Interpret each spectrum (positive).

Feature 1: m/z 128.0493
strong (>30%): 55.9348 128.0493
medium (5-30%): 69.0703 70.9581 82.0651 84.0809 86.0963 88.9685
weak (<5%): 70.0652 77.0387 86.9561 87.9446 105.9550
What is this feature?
Ion formula probably C9H6N+. Another ion of the same compound would help confirm this. Retention time: 2.4 min.

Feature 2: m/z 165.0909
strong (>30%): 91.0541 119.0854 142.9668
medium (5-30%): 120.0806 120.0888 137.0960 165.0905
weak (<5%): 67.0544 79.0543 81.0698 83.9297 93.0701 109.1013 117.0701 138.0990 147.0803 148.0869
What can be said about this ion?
Precursor loses CO to 137.0960, CH2O2 to 119.0854. Small ions: 137.0960 C9H13O+, 119.0854 C9H11+, 91.0541 C7H7+. No formula scored well. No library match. Retention time: 2.7 min.

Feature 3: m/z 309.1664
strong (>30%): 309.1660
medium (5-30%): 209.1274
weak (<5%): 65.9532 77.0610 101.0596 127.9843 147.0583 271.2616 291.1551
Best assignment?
Precursor loses H2O to 291.1551. Small ions: 101.0596 C5H9O2+. Tentative formulas, best first: C12H25N2O7+ 0.46. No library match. Retention time: 2.3 min.

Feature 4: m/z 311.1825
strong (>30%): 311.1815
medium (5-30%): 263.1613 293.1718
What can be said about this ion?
Precursor loses H2O to 293.1718. Ion formula probably C15H28NaO5+. Retention time: 2.6 min.

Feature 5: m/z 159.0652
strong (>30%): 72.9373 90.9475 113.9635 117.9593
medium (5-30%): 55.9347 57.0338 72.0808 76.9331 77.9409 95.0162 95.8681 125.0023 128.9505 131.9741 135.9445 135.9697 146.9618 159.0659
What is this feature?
Ion formula probably C7H11O4+. This scan alone may not settle the call. Some main peaks are unassigned, so the spectrum may be mixed. Retention time: 2.3 min.

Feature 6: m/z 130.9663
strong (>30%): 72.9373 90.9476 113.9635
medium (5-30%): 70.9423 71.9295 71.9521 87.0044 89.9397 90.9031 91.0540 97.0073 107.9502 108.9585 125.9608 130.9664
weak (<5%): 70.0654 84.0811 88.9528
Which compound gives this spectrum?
Reads as inorganic or metal-containing ion. Retention time: 2.7 min.

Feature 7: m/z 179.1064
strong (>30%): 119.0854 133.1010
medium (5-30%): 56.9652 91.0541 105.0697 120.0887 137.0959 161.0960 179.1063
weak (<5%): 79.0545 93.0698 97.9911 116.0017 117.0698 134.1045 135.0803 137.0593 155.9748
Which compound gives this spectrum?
Precursor loses H2O to 161.0960, C2H2O to 137.0959, CH2O2 to 133.1010, C2H4O2 to 119.0854. Assigned ions: 161.0960 C11H13O+, 137.0959 C9H13O+, 133.1010 C10H13+, 119.0854 C9H11+, 105.0697 C8H9+, 91.0541 C7H7+. Ion C11H15O2+, likely [M+H]+ of C11H14O2; structure open. Retention time: 2.7 min.

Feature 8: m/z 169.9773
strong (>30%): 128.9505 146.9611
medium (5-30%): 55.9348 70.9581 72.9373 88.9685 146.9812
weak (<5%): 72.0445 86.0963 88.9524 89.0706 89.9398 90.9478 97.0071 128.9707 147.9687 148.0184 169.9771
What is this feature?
Reads as inorganic or metal-containing ion. Retention time: 2.4 min.

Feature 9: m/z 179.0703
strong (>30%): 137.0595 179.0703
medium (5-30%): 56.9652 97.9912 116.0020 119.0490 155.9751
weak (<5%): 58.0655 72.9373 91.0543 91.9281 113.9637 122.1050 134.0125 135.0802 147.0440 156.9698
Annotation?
Precursor loses C2H2O to 137.0595, C2H4O2 to 119.0490. Peaks explained: 137.0595 C8H9O2+, 119.0490 C8H7O+, 91.0543 C7H7+. Ion C10H11O3+, likely [M+H]+ of C10H10O3; structure open. Retention time: 2.7 min.

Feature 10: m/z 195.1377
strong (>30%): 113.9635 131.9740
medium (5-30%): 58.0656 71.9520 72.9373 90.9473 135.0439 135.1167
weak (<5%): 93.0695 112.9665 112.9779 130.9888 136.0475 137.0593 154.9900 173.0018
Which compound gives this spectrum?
Ion C12H19O2+, likely [M+H]+ of C12H18O2; structure open. Some main peaks are unassigned, so the spectrum may be mixed. Retention time: 2.7 min.

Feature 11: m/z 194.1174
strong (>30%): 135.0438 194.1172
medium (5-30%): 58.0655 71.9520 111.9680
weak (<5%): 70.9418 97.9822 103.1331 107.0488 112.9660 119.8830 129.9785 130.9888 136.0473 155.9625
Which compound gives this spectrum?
Precursor loses C3H9N to 135.0438. Ion C11H16NO2+, likely [M]+ of C11H16NO2; structure open. This scan alone may not settle the call. Retention time: 2.2 min.
Chance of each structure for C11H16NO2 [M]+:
0.43 (4-carboxyphenyl)methyl-trimethylazanium, C[N+](C)(C)Cc1ccc(C(=O)O)cc1
0.03 (3-carboxyphenyl)methyl-trimethylazanium, C[N+](C)(C)Cc1cccc(C(=O)O)c1
0.54 something else

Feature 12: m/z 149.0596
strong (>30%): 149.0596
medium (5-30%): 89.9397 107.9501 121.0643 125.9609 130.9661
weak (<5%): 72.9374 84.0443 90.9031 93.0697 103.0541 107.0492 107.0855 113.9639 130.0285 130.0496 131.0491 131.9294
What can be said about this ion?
Precursor loses H2O to 131.0491, CO to 121.0643, C2H2O to 107.0492, CH2O2 to 103.0541. Ion formula probably C9H9O2+. Possibly formed in the source. Retention time: 2.6 min.

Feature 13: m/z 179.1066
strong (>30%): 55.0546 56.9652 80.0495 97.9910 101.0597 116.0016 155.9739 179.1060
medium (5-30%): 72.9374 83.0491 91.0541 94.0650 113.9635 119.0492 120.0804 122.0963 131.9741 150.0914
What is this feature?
Precursor loses C6H6 to 101.0597. Small ions: 120.0804 C8H10N+, 101.0597 C5H9O2+, 55.0546 C4H7+. No formula scored well. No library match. Retention time: 2.3 min.

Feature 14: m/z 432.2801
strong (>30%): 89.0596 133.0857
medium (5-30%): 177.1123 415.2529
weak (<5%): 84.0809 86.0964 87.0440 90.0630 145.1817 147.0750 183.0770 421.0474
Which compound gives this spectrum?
Fragments: 415.2529 C18H39O10+, 177.1123 C8H17O4+, 133.0857 C6H13O3+, 89.0596 C4H9O2+. [M+NH4]+ of C18H38O10, probably Nonaethylene glycol, OCCOCCOCCOCCOCCOCCOCCOCCOCCO. Likely class: Organooxygen compounds. Retention time: 2.6 min.
Chance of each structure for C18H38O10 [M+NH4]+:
0.87 Nonaethylene glycol, OCCOCCOCCOCCOCCOCCOCCOCCOCCO
0.13 something else

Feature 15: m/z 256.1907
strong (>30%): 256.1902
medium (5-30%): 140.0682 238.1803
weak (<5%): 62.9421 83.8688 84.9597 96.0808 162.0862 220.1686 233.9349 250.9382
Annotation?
Precursor loses H2O to 238.1803, 2 H2O to 220.1686. Ion formula probably C14H26NO3+. Retention time: 2.1 min.

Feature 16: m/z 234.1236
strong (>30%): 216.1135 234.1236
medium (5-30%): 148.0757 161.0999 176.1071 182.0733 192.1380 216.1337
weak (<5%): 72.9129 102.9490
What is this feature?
Precursor loses H2O to 216.1135. Ion C12H16N3O2+, likely [M+H]+ of C12H15N3O2; structure open. This scan alone may not settle the call. Retention time: 2.3 min.

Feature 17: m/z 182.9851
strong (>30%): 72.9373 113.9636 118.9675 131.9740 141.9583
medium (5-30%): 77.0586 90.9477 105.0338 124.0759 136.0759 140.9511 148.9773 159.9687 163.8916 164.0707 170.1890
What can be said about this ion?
Reads as inorganic or metal-containing ion. Retention time: 2.4 min.

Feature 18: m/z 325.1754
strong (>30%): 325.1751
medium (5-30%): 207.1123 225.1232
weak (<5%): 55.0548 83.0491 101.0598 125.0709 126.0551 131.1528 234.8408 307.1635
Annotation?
Ion formula probably C16H25N2O5+. This scan alone may not settle the call. Retention time: 2.4 min.

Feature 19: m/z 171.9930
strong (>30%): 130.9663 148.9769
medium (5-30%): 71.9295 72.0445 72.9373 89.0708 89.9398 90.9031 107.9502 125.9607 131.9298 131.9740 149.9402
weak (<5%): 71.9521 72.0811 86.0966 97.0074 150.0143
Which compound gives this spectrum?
Reads as inorganic or metal-containing ion. Retention time: 2.1 min.

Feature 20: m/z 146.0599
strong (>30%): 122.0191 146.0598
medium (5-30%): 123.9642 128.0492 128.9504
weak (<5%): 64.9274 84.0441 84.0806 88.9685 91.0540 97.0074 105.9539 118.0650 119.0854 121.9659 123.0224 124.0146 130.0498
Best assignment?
Precursor loses H2O to 128.0492. Ion formula C9H8NO+; adduct and structure open. Retention time: 2.5 min.

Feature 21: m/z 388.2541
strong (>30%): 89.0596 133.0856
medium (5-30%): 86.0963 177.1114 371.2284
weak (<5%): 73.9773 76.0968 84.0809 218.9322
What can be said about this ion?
Precursor loses NH3 to 371.2284. [M+NH4]+ of C16H34O9, probably Octaethylene glycol, OCCOCCOCCOCCOCCOCCOCCOCCO. Likely class: Organooxygen compounds. Retention time: 2.5 min.
Chance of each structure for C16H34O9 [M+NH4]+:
0.90 Octaethylene glycol, OCCOCCOCCOCCOCCOCCOCCOCCO
0.10 something else

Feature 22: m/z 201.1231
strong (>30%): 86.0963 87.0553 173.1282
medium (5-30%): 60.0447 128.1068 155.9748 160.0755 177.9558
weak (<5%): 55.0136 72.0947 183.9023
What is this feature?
Precursor loses CO to 173.1282. Peaks explained: 173.1282 C8H17N2O2+, 87.0553 C3H7N2O+, 86.0963 C5H12N+, 60.0447 C2H6NO+. Ion C9H17N2O3+, likely [M+H]+ of C9H16N2O3; structure open. Likely class: Carboxylic acids and derivatives. Retention time: 2.6 min.
Chance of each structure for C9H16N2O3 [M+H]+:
0.21 Cyclo-(Ile-Ser), CCC(C)C1NC(=O)C(CO)NC1=O
0.19 CC(C)CC1N=C(O)C(CO)N=C1O
0.60 something else

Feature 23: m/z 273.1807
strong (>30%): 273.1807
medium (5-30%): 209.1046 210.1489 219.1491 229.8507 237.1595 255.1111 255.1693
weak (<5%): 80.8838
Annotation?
Precursor loses H2O to 255.1693, 2 H2O to 237.1595, 3 H2O to 219.1491. Ion formula probably C13H25N2O4+. This scan alone may not settle the call. Retention time: 2.4 min.
Chance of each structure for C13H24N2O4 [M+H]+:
0.14 1,3-bis(2-hydroxybutyl)-5,5-dimethylimidazolidine-2,4-dione, CCC(O)CN1C(=O)N(CC(O)CC)C(C)(C)C1=O
0.03 CCCN=C1NC2C(CC(C(C)(C)O)C(O)C2O)O1
0.83 something else

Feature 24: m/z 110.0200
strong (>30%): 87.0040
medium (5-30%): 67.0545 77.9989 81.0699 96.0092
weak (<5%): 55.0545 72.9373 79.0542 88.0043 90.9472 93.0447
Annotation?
Likely magnesium adduct ion: MgC2H4N3O+. This scan alone may not settle the call. Retention time: 2.4 min.

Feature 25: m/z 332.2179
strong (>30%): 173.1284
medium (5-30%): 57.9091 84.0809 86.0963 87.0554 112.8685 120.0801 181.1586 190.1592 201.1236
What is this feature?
Fragment formulas: 173.1284 C8H17N2O2+, 86.0963 C5H12N+. Tentatively Ser-Ile-Leu, CCC(C)C(NC(=O)C(N)CO)C(=O)NC(CC(C)C)C(=O)O or a related isomer (C15H29N3O5, [M+H]+). Likely class: Carboxylic acids and derivatives. Retention time: 2.6 min.
Chance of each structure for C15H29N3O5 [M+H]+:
0.16 Ser-Ile-Ile, CCC(C)C(NC(=O)C(NC(=O)C(N)CO)C(C)CC)C(=O)O
0.10 Ser-Ile-Leu, CCC(C)C(NC(=O)C(N)CO)C(=O)NC(CC(C)C)C(=O)O
0.04 Ser-Leu-Leu, CC(C)CC(NC(=O)C(CC(C)C)NC(=O)C(N)CO)C(=O)O
0.04 Ser-Leu-Ile, CCC(C)C(NC(=O)C(CC(C)C)NC(=O)C(N)CO)C(=O)O
0.66 something else

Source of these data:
Source: Rattus
Mass spectrometer: Q Exactive
Study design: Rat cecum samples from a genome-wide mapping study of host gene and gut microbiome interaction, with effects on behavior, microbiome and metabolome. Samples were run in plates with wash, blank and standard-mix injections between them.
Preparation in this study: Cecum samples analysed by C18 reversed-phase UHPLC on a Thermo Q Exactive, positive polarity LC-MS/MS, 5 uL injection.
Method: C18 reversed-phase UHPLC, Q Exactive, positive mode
Material: cecum
Project: SEED - Rat Cecum
Tags: SEED, CMI, rat, cecum
